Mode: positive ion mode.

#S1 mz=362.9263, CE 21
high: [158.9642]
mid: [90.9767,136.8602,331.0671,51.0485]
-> Reads as inorganic or metal-containing ion. Confidence 0.65. Elutes at 1799 s.

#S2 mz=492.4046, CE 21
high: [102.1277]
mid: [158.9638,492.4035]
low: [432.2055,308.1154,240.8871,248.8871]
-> [M+H]+ of C30H53NO4; a weak lead is CCCCCCNC(=O)CCC(C)C1CCC2C3C(O)CC4CC(O)CCC4(C)C3CC(O)C12C or something close to it. A better scan would help confirm this. Confidence 0.67. Elutes at 1799 s.
Structure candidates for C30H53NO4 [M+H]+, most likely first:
36% CCCCCCNC(=O)CCC(C)C1CCC2C3C(O)CC4CC(O)CCC4(C)C3CC(O)C12C
5% CCCCCCNC(=O)CCC(C)C1CCC2C3C(O)C(O)C4CC(O)CCC4(C)C3CCC12C (in silico)
59% something else
Assigned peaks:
492.4035: precursor
102.1277: C6H16N+

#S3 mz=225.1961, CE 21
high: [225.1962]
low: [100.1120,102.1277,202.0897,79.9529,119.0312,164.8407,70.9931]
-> [M+H]+ of C13H24N2O; best candidate, uncertain: Dicyclohexylurea, O=C(NC1CCCCC1)NC1CCCCC1. Elutes at 1800 s.

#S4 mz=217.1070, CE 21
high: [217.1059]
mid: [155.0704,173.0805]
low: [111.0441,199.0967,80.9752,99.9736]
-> Tentative composition C10H17O5+. This spectrum alone may not be enough to confirm it. Confidence 0.80. Elutes at 1799 s.
Structure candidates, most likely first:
10% bis(2-hydroxyethyl) hexanedioate, O=C(CCCCC(=O)OCCO)OCCO as [M+H-H2O]+
10% Lactone G (AA-DEG), O=C1CCCCC(=O)OCCOCCO1 as [M+H]+
7% 6-[2-(2-hydroxyethoxy)ethoxy]-6-oxohexanoic acid, O=C(O)CCCCC(=O)OCCOCCO as [M+H-H2O]+
73% something else
Assigned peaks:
217.1059: precursor
199.0967: C10H15O4+
173.0805: C8H13O4+
155.0704: C8H11O3+
111.0441: C6H7O2+

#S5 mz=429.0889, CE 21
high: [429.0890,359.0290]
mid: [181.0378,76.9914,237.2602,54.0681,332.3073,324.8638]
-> Reads as siloxane background ion. A better scan would help confirm this. Confidence 0.93. The spectrum may be mixed. Elutes at 1800 s.

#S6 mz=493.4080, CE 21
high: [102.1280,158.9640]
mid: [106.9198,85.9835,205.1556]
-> Tentative composition C30H54NO4+. The selected precursor is its M+1 isotope peak. Elutes at 1799 s.

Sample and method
Organism: Homo sapiens; human cytomegalovirus
Acquired on: Thermo Orbitrap Exploris 240
Preparation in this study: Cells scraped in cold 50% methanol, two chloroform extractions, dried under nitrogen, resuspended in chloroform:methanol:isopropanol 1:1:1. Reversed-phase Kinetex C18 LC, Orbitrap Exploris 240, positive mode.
Time: 72 hours post infection
Method: positive mode, reversed phase C18
Material: cultured primary fibroblast cells
Treatment: HCMV infection with vehicle (water)
Strain: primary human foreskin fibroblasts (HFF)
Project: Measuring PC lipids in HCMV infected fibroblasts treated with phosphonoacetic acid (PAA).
